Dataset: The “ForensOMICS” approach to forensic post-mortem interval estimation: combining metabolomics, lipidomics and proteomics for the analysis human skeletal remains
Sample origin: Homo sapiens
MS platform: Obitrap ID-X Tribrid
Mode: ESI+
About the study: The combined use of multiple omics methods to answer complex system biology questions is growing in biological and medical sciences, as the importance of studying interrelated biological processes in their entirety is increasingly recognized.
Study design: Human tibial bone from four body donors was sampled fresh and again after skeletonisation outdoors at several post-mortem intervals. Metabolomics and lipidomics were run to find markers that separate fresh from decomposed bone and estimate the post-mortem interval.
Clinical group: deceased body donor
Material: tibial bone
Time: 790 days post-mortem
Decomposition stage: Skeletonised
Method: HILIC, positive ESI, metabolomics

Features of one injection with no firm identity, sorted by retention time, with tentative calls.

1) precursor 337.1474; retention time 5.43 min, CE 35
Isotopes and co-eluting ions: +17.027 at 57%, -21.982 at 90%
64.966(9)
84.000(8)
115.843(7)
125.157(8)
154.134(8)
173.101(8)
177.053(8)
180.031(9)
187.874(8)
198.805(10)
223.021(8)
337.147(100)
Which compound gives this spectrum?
The ion is C13H22N4NaO5+. This ion alone may not settle the call.

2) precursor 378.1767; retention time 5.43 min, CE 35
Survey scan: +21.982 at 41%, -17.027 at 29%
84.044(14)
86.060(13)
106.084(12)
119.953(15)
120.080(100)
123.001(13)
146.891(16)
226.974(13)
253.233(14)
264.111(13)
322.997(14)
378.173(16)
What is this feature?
No confident formula. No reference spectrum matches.

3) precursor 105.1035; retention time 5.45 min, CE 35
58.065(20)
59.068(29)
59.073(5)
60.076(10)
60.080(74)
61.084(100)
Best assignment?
No confident formula. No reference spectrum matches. The spectrum may be mixed.

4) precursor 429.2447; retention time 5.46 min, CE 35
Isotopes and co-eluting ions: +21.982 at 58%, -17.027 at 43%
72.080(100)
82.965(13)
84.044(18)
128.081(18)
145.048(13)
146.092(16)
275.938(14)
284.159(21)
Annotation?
No confident formula. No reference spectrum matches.

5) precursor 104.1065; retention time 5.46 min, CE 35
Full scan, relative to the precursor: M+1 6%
58.065(19) C3H8N+ (C2H6O lost)
59.073(4)
60.080(69) C3H10N+ (C2H4O lost)
104.106(100) C5H14NO+ precursor
Which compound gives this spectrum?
[M]+ of C5H14NO; a weak lead is Choline, C[N+](C)(C)CCO or something close to it. Likely class: Organonitrogen compounds.
Chance of each structure for C5H14NO [M]+: 47% Choline, C[N+](C)(C)CCO; 53% something else

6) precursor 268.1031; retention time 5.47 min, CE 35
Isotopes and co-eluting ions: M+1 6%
136.061(100) C5H6N5+
268.103(3) C10H14N5O4+ precursor
Annotation?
Likely formula C10H13N5O4 ([M+H]+, ion C10H14N5O4+).
Chance of each structure for C10H13N5O4 [M+H]+: 15% 2-(hydroxymethyl)-5-(2-imino-1H-purin-9-yl)oxolane-3,4-diol, N=c1nc2c(c[nH]1)ncn2C1OC(CO)C(O)C1O; 7% Adenosine, Nc1ncnc2c1ncn2C1OC(CO)C(O)C1O; 5% 2-(6-aminopurin-9-yl)oxane-3,4,5-triol, Nc1ncnc2c1ncn2C1OCC(O)C(O)C1O; 73% something else

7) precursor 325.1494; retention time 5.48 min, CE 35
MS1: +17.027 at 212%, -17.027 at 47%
70.065(100) C4H8N+
78.902(14)
254.112(20) C11H16N3O4+ (C3H5NO lost)
292.688(11)
Annotation?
Tentative composition C14H21N4O5+.

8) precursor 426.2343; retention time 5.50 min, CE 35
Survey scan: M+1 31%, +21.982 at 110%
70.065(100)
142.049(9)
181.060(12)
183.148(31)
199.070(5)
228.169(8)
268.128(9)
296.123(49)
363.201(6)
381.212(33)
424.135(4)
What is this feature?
Losses from the precursor: CH3NO to 381.212. No confident formula. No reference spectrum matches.
